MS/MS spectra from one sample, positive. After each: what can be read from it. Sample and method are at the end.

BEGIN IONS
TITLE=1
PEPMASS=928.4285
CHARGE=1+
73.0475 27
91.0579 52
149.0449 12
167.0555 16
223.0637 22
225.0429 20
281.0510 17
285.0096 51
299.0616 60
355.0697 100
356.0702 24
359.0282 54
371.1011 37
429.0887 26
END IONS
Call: No confident match or formula. Elutes at 13.9 min.

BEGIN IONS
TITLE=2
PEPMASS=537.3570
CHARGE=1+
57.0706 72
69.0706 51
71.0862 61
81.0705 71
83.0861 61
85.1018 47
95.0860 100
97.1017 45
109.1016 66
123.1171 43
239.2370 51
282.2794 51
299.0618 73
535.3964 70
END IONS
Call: Fragments with one fitting formula: 95.0860 C7H11+, 81.0705 C6H9+, 57.0706 C4H9+. Elutes at 13.1 min.

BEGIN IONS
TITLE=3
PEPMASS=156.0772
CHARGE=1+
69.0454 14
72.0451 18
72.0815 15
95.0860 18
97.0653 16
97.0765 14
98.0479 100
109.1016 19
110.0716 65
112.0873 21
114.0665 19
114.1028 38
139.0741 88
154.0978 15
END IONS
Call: Precursor loses C2H2O to 114.0665, CO2 to 112.0873, CH2O2 to 110.0716. Fragment formulas: 112.0873 C5H10N3+, 110.0716 C5H8N3+. Ion C6H10N3O2+, likely [M+H]+ of C6H9N3O2; structure open. (p = 0.78). Elutes at 13.3 min.

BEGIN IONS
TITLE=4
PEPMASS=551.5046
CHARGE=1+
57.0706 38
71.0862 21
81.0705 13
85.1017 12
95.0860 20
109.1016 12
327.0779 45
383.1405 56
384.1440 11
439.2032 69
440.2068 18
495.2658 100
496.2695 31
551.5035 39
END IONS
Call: The ion is C35H67O4+. This scan alone may not settle the call. Some main peaks are unassigned, so the spectrum may be mixed. Elutes at 12.6 min.

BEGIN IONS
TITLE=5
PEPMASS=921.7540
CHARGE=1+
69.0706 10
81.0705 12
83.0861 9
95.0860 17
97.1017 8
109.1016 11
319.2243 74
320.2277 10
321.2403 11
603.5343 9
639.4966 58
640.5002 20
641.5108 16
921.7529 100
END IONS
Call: Best ion formula, uncertain: C57H102NaO7+. Elutes at 14.1 min.

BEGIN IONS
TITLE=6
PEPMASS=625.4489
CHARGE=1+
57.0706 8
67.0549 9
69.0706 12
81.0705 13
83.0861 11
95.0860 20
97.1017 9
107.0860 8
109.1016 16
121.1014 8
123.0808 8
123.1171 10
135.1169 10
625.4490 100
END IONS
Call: Fragments with one fitting formula: 109.1016 C8H13+, 95.0860 C7H11+, 81.0705 C6H9+. Candidate ion formulas, none certain: C39H61O6+ 0.63. If right, neutral C39H60O6, [M+H]+. Elutes at 12.5 min.

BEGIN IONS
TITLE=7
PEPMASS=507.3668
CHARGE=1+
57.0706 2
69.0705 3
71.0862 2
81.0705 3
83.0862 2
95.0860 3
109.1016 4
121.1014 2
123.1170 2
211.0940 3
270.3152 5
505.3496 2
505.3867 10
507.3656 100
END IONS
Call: Ion C28H52NaO6+, likely [M+Na]+ of C28H52O6; structure open. Another ion of the same compound would help confirm this. (p = 0.79). Elutes at 12.8 min.

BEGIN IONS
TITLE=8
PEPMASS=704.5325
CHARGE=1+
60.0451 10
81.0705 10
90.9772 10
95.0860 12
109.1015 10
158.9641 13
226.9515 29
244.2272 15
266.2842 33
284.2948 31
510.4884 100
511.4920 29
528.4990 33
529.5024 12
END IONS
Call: Precursor loses C6H8O6 to 528.4990. Tentatively Alpha-Galactouronosylceramide II, CCCCCCCCCCCCCCCC(O)C(COC1OC(C(=O)O)C(O)C(O)C1O)NC(=O)C(O)CCCCCCCCCCCC or a related isomer (C38H73NO10, [M+H]+). Likely class: Sphingolipids. (p = 0.65). Elutes at 14.3 min.
Structure candidates for C38H73NO10 [M+H]+, most likely first: Alpha-Galactouronosylceramide II, CCCCCCCCCCCCCCCC(O)C(COC1OC(C(=O)O)C(O)C(O)C1O)NC(=O)C(O)CCCCCCCCCCCC (0.65); none of these (0.35)

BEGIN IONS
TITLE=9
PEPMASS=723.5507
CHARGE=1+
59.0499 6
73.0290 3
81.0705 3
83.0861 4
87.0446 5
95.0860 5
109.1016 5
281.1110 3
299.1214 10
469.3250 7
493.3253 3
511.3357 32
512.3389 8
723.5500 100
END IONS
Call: Fragments with one fitting formula: 109.1016 C8H13+, 87.0446 C4H7O2+, 59.0499 C3H7O+. Elutes at 13.5 min.

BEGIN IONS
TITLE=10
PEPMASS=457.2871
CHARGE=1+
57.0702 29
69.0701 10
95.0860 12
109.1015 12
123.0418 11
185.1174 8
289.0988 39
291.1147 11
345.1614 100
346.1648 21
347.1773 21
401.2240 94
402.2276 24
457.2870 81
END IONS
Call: Precursor loses C4H8 to 401.2240. Fragments with one fitting formula: 109.1015 C8H13+, 95.0860 C7H11+, 57.0702 C4H9+. Candidate ion formulas, none certain: C30H37N2O2+ 0.09. Elutes at 12.8 min.

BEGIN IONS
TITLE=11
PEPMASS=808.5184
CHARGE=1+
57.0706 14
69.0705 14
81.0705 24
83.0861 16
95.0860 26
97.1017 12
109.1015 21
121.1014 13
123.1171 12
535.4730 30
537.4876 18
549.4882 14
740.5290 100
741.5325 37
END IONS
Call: Fragments with one fitting formula: 109.1015 C8H13+, 95.0860 C7H11+, 81.0705 C6H9+. Elutes at 14.2 min.

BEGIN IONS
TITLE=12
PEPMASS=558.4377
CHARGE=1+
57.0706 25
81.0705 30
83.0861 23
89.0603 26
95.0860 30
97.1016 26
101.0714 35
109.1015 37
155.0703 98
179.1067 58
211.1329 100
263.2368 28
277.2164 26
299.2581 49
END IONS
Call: Best ion formula, uncertain: C31H60NO7+. This scan alone may not settle the call. (p = 0.62). Elutes at 12.6 min.

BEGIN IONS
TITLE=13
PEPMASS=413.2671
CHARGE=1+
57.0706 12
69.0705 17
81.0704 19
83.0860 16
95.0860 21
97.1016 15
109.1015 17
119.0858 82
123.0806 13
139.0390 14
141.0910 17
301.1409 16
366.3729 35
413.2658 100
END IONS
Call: Best ion formula, uncertain: C24H38NaO4+. (p = 0.81). Elutes at 12.7 min.

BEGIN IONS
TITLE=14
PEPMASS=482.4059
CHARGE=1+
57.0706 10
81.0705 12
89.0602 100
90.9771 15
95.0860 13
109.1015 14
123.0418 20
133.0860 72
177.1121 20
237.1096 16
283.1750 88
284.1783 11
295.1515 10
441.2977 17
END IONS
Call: Peaks explained: 283.1750 C12H27O7+, 109.1015 C8H13+, 95.0860 C7H11+, 81.0705 C6H9+. Ion C25H56NO7+, likely [M+NH4]+ of C25H52O7; structure open. (p = 0.80). Elutes at 13.9 min.
Structure candidates for C25H52O7 [M+NH4]+, most likely first: CCCCCCCCCCCCCOCCOCCOCCOCCOCCOCCO (0.13); CCCCCCCCCCCC(C)OCCOCCOCCOCCOCCOCCO (in silico) (0.07); none of these (0.80)

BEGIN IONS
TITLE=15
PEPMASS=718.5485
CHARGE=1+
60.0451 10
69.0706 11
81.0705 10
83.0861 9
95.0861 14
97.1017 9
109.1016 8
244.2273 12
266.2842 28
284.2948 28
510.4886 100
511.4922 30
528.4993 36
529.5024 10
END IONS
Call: Ion C39H76NO10+, likely [M+H]+ of C39H75NO10; structure open. Likely class: Sphingolipids. (p = 0.90). Elutes at 14.3 min.
Structure candidates for C39H75NO10 [M+H]+, most likely first: CCCCCCCCCCCCCCCC(O)C(COC1OC(C(=O)OC)C(O)C(O)C1O)NC(=O)C(O)CCCCCCCCCCCC (0.16); none of these (0.84)

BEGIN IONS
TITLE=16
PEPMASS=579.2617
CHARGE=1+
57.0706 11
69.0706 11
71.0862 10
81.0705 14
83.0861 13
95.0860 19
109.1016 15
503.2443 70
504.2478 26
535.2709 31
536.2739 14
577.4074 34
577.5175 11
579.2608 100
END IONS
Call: Precursor loses CO2 to 535.2709. Fragments with one fitting formula: 109.1016 C8H13+, 95.0860 C7H11+, 81.0705 C6H9+. Elutes at 12.4 min.

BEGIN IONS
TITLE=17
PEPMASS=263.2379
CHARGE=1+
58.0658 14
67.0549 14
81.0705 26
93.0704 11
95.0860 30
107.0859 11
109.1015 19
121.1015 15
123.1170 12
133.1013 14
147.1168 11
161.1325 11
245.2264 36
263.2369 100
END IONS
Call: Precursor loses H2O to 245.2264. The ion is C18H31O+. Likely class: Fatty Acyls. (p = 1.00). Elutes at 13.1 min.

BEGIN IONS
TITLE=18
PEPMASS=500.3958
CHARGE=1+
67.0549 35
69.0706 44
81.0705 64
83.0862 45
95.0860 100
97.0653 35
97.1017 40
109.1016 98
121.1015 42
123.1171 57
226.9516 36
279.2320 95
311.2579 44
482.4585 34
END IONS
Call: Best ion formula, uncertain: C28H54NO6+. (p = 0.59). Elutes at 12.3 min.

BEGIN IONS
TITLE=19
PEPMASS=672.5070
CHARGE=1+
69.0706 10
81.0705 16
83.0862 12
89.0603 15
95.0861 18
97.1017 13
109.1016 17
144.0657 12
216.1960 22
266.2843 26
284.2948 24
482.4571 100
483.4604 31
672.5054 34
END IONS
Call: Best ion formula, uncertain: C37H70NO9+. Another ion of the same compound would help confirm this. (p = 0.89). Elutes at 13.1 min.

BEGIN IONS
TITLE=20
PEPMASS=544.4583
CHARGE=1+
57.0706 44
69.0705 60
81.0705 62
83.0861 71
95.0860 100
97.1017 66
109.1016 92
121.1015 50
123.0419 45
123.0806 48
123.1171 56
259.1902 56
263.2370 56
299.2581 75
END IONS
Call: Fragment formulas: 109.1016 C8H13+, 95.0860 C7H11+. Best ion formula, uncertain: C31H62NO6+. (p = 0.57). Elutes at 14.0 min.

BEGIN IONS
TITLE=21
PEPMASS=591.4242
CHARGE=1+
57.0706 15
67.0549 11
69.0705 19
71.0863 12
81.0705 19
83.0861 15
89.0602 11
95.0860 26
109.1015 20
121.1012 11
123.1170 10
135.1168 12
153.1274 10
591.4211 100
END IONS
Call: Ion C33H60NaO7+, likely [M+Na]+ of C33H60O7; structure open. Another ion of the same compound would help confirm this. (p = 0.90). Elutes at 12.9 min.

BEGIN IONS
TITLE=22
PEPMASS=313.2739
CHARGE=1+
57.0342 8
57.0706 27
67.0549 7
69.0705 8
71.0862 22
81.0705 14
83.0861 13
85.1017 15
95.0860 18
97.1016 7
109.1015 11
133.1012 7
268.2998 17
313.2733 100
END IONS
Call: Likely the lipid MG 16:0 (C19H38O4, [M+H-H2O]+). (p = 0.81). Elutes at 12.4 min.

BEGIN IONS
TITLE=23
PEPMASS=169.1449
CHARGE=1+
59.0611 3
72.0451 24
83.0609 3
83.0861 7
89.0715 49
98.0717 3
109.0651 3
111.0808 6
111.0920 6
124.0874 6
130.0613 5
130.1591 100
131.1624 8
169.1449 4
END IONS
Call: Best ion formula, uncertain: C8H17N4+. The call may need more than this one scan. Some main peaks are unassigned, so the spectrum may be mixed. Elutes at 13.6 min.

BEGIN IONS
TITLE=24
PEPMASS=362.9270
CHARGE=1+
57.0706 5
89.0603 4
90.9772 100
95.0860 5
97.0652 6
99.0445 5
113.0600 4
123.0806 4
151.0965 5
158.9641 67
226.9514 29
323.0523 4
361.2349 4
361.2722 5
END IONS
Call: Likely inorganic or metal-containing ion. (p = 0.80). Elutes at 13.8 min.

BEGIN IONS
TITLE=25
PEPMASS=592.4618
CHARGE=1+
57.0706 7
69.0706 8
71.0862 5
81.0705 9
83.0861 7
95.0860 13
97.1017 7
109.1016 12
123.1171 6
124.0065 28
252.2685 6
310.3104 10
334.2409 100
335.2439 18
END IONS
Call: Tentatively CC(C)CCCCCCCCCCCC(O)C(CS(=O)(=O)O)NC(=O)C(O)CCCCCCCCCCC(C)C or a related isomer (C32H65NO6S, [M+H]+). Likely class: Fatty Acyls. (p = 0.50). Elutes at 13.7 min.
Structure candidates for C32H65NO6S [M+H]+, most likely first: CC(C)CCCCCCCCCCCC(O)C(CS(=O)(=O)O)NC(=O)C(O)CCCCCCCCCCC(C)C (0.18); CCCCCCCCCCCCCCC(O)C(CS(=O)(=O)O)NC(=O)C(O)CCCCCCCCCCCCC (0.12); none of these (0.70)

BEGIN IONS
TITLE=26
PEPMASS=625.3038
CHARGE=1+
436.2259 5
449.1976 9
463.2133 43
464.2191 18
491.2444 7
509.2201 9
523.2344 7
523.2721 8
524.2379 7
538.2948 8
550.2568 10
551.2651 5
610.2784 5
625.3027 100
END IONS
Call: Not annotated. Elutes at 12.3 min.

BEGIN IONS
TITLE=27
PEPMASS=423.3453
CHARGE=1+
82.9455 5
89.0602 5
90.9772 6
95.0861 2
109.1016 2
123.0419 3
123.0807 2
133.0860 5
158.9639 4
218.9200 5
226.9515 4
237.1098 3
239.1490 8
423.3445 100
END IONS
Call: Fragments with one fitting formula: 109.1016 C8H13+, 95.0861 C7H11+, 89.0602 C4H9O2+. Commonly read as 89.0602 (polyethylene glycol unit), though other structures fit. Elutes at 13.8 min.

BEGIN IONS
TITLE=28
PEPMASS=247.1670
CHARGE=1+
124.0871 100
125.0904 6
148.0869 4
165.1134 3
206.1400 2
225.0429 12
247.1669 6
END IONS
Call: Best ion formula, uncertain: C12H19N6+. (p = 0.74). Elutes at 13.9 min.

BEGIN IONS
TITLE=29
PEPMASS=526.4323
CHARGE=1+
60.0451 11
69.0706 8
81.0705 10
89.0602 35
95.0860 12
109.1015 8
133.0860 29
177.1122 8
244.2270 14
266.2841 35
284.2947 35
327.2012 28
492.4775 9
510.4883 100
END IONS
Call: Best ion formula, uncertain: C27H60NO8+. The call may need more than this one scan. (p = 0.56). Elutes at 13.9 min.

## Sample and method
Listed for the study as a whole: Synechococcus, environmental samples
Instrument: Q Exactive HF-X
Preparation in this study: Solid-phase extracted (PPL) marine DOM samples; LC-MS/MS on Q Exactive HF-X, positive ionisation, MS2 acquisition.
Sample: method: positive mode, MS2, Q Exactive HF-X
Project: DOM Interlab-LCMS 2021 - lab 18
Accession: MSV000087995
